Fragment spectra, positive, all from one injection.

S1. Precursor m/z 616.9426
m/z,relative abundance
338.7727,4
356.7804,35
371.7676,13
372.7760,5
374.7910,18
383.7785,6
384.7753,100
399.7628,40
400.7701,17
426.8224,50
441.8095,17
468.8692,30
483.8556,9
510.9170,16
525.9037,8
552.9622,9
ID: Reads as inorganic or metal-containing ion. Retention 2355 s.

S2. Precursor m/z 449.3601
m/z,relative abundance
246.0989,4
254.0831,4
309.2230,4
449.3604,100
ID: The ion is C26H50NaO4+. This ion alone may not settle the call. Retention 2352 s.

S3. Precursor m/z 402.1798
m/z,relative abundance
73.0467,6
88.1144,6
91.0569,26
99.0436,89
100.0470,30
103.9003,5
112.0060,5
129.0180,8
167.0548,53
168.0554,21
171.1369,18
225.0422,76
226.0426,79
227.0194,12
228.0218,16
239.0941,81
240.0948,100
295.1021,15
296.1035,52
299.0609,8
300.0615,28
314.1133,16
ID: Small ions: 129.0180 C5H5O4+, 99.0436 C5H7O2+. Formula: undetermined. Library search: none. Retention 2354 s.

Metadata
Sample origin: Homo sapiens
Instrument: Orbitrap Eclipse
Study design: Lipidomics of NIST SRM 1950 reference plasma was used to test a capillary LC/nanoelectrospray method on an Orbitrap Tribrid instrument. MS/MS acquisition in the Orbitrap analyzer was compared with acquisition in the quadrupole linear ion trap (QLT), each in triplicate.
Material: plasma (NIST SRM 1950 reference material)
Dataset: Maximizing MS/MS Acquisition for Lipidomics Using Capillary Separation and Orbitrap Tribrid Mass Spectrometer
